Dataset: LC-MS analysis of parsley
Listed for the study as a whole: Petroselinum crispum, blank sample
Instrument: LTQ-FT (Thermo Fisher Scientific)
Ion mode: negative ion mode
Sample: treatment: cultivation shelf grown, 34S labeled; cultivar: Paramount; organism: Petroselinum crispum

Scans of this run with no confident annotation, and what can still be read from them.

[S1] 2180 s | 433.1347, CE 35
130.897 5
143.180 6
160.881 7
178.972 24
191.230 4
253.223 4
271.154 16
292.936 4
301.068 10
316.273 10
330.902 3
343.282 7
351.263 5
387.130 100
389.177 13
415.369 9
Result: Best ion formula, uncertain: C18H25O12-. The spectrum may be mixed.
Peak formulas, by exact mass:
- 387.130 C17H23O10- loss of CH2O2
- 271.154 C14H23O5-

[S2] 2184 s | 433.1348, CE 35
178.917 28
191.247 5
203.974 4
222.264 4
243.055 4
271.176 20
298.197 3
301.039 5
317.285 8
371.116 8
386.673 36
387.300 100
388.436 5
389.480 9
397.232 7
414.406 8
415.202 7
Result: Best ion formula, uncertain: C18H25O12-. Much of the strong signal is not assigned to this ion. The spectrum may be mixed.

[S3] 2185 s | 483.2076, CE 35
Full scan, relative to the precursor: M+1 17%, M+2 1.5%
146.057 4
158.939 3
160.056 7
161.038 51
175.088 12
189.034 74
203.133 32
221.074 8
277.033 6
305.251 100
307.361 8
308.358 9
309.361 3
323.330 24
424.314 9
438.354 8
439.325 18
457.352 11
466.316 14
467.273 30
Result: Best ion formula, uncertain: C20H35O13-. This scan alone may not settle the call. Much of the strong signal is not assigned to this ion.

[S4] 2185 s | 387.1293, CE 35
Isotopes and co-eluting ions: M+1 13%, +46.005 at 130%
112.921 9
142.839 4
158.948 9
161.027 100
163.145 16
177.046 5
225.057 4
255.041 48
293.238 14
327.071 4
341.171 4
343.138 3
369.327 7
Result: Best ion formula, uncertain: C17H23O10-. This ion alone may not settle the call. Much of the strong signal is not assigned to this ion.

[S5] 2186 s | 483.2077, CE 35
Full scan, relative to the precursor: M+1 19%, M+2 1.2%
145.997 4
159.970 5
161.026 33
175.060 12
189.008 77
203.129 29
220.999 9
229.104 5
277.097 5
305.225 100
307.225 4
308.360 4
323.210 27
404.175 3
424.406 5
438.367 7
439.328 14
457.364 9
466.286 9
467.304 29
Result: Best ion formula, uncertain: C20H35O13-. This scan alone may not settle the call. Much of the strong signal is not assigned to this ion.

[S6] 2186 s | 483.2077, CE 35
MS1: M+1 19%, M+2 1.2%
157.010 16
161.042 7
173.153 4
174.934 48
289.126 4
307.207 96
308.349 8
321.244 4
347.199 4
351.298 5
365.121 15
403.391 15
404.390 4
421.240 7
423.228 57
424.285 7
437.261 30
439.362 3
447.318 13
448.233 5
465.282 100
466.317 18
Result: Best ion formula, uncertain: C20H35O13-. This scan alone may not settle the call. Much of the strong signal is not assigned to this ion.

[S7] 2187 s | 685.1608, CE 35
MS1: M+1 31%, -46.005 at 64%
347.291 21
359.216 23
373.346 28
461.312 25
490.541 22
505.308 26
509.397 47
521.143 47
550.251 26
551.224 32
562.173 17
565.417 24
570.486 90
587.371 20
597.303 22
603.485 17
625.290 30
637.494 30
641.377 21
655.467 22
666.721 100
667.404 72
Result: Best ion formula, uncertain: C29H33O19-. Much of the strong signal is not assigned to this ion.

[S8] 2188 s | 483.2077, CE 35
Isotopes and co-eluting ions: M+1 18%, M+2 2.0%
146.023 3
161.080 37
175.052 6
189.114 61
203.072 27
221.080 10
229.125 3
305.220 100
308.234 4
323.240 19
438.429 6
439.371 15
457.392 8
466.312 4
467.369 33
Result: Composition C20H35O13-; not identified further. This scan alone may not settle the call.

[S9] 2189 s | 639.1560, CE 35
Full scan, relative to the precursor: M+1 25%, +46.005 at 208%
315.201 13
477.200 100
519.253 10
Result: Best ion formula, uncertain: C28H31O17-. This ion alone may not settle the call. Much of the strong signal is not assigned to this ion.

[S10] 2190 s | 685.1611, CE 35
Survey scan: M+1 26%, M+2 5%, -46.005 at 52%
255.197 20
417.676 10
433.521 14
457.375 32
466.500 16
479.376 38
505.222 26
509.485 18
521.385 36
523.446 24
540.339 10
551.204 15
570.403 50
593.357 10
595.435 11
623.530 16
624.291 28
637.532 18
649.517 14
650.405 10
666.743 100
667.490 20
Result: Best ion formula, uncertain: C29H33O19-. This scan alone may not settle the call. Much of the strong signal is not assigned to this ion.

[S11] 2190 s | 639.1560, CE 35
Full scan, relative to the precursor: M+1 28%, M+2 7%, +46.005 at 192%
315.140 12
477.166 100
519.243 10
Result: Best ion formula, uncertain: C28H31O17-. This ion alone may not settle the call.

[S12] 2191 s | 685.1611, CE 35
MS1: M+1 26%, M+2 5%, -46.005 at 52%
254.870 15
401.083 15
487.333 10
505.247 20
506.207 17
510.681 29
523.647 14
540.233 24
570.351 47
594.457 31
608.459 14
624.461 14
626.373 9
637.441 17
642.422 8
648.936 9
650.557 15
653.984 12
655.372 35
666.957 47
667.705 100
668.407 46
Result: Best ion formula, uncertain: C29H33O19-. Much of the strong signal is not assigned to this ion.

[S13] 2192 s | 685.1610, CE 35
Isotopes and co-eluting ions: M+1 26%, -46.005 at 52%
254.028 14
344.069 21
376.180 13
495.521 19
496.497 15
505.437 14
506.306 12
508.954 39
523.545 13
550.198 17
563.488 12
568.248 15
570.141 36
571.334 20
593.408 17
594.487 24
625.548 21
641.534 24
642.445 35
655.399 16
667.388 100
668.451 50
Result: Best ion formula, uncertain: C29H33O19-. Much of the strong signal is not assigned to this ion.

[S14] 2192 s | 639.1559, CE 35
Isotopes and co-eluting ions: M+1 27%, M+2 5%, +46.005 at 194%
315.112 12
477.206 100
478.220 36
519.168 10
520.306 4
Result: Best ion formula, uncertain: C28H31O17-. This ion alone may not settle the call. Much of the strong signal is not assigned to this ion.

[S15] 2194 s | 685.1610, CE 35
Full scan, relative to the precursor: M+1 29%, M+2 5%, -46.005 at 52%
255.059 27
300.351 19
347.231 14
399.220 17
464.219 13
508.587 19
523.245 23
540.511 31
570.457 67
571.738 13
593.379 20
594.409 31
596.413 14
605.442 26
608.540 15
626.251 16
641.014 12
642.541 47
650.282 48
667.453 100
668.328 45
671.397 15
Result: Best ion formula, uncertain: C29H33O19-. Much of the strong signal is not assigned to this ion.

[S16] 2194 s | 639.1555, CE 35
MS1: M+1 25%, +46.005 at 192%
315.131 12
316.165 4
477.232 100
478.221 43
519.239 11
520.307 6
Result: Best ion formula, uncertain: C28H31O17-. This ion alone may not settle the call. Much of the strong signal is not assigned to this ion.

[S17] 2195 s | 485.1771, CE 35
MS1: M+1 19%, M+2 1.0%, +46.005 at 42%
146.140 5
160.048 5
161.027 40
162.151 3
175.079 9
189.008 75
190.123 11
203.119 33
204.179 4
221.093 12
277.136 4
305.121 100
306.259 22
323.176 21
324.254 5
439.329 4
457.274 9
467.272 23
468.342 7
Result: No confident formula. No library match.

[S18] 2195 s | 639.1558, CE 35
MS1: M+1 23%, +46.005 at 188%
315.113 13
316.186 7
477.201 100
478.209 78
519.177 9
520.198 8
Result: Best ion formula, uncertain: C28H31O17-. This ion alone may not settle the call. Much of the strong signal is not assigned to this ion.

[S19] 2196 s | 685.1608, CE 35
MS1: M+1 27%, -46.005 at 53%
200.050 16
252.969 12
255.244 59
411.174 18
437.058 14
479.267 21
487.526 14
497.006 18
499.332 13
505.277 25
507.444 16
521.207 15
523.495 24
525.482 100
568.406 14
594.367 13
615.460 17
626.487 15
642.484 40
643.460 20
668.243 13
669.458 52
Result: Best ion formula, uncertain: C29H33O19-. This scan alone may not settle the call. Much of the strong signal is not assigned to this ion.

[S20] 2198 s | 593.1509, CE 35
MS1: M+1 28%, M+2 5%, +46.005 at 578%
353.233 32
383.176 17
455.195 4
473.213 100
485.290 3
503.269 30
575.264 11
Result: Best ion formula, uncertain: C27H29O15-. This scan alone may not settle the call. Much of the strong signal is not assigned to this ion.

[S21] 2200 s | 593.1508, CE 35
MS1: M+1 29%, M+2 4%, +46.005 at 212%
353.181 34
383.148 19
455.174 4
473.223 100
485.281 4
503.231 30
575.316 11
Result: Best ion formula, uncertain: C27H29O15-. Much of the strong signal is not assigned to this ion.

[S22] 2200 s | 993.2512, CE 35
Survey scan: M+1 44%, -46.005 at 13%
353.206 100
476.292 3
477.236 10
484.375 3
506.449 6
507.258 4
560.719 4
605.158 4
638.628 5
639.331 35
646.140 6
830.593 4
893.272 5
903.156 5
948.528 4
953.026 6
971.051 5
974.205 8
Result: Best ion formula, uncertain: C44H49O26-. Much of the strong signal is not assigned to this ion.
